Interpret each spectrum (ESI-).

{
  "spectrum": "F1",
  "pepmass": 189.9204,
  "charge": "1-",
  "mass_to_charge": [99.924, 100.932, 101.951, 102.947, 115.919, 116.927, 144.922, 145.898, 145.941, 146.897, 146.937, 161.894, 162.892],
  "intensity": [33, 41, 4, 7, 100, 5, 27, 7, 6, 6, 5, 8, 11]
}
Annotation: Likely inorganic or metal-containing ion. Retention 2426 s. Energy setting: 21.5.

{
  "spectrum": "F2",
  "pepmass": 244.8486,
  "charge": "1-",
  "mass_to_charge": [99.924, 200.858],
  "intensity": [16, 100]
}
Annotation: Likely inorganic or metal-containing ion. A better scan would help confirm this. Retention 2426 s. Energy setting: 21.5.

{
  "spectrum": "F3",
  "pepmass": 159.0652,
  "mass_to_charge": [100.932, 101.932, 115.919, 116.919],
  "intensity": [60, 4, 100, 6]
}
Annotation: Likely inorganic or metal-containing ion. The spectrum may be mixed. Retention 2426 s. Energy setting: 21.5.

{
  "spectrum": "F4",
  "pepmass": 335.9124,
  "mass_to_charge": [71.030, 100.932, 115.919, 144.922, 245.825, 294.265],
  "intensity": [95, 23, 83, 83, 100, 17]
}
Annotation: Likely inorganic or metal-containing ion. Retention 2426 s. Energy setting: 21.5.

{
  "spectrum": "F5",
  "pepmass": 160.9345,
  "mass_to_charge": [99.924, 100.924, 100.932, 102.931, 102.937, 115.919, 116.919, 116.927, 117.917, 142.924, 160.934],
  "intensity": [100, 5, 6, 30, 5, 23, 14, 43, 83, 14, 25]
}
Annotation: Likely inorganic or metal-containing ion. The spectrum may be mixed. Retention 2427 s. Energy setting: 21.5.

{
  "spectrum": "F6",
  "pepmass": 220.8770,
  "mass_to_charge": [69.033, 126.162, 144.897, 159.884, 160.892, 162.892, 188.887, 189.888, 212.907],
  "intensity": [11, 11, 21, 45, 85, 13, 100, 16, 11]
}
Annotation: Likely inorganic or metal-containing ion. Retention 2427 s. Energy setting: 21.5.

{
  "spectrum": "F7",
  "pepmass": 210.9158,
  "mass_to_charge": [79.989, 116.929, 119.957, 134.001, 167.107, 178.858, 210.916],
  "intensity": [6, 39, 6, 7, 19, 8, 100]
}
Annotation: Likely inorganic or metal-containing ion. Retention 2427 s. Energy setting: 21.5.

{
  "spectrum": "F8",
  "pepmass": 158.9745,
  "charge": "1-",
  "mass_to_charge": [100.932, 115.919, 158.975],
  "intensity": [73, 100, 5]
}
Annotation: Likely inorganic or metal-containing ion. Retention 2427 s. Energy setting: 21.5.

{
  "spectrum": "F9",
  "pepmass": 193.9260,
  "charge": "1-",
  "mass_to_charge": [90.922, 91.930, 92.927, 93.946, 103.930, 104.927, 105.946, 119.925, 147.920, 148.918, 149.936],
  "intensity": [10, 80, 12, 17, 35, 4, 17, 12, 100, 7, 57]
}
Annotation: Likely inorganic or metal-containing ion. Retention 2428 s. Energy setting: 21.5.

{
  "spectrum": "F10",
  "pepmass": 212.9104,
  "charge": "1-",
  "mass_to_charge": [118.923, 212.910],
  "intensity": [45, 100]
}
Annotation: Likely inorganic or metal-containing ion. Retention 2428 s. Energy setting: 21.5.

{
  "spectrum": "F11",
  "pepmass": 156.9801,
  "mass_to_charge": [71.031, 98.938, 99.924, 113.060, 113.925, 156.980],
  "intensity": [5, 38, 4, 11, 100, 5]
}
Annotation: Likely inorganic or metal-containing ion. Retention 2428 s. Energy setting: 21.5.

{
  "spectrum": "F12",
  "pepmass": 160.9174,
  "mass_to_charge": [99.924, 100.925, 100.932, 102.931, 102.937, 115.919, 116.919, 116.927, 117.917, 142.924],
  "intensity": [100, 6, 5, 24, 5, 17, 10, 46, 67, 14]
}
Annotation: Likely inorganic or metal-containing ion. The spectrum may be mixed. Retention 2428 s. Energy setting: 21.5.

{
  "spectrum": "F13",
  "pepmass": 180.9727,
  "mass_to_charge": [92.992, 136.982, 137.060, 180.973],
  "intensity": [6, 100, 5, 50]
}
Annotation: Likely inorganic or metal-containing ion. Retention 2428 s. Energy setting: 21.5.

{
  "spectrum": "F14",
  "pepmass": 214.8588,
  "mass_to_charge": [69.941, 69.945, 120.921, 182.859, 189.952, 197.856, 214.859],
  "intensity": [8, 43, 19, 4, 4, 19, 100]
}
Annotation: Likely inorganic or metal-containing ion. The spectrum may be mixed. Retention 2428 s. Energy setting: 21.5.

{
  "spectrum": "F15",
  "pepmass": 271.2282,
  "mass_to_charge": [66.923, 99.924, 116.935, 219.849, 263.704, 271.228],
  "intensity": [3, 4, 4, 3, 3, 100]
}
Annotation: Composition C16H31O3-; not identified further. A better scan would help confirm this. Retention 2428 s. Energy setting: 21.5.

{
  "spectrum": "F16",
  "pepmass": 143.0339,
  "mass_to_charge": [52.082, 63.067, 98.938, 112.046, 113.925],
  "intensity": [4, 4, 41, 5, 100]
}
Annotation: Likely inorganic or metal-containing ion. A better scan would help confirm this. The spectrum may be mixed. Retention 2429 s. Energy setting: 21.5.

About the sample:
Organism: Solanum lycopersicum
Instrument: Thermo Q Exactive Plus Orbitrap
Material: roots
Extract: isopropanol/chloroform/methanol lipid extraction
Treatment: hypoxia (48 h waterlogging)
Method: C30 reversed phase, negative mode
Strain: Moneymaker
Run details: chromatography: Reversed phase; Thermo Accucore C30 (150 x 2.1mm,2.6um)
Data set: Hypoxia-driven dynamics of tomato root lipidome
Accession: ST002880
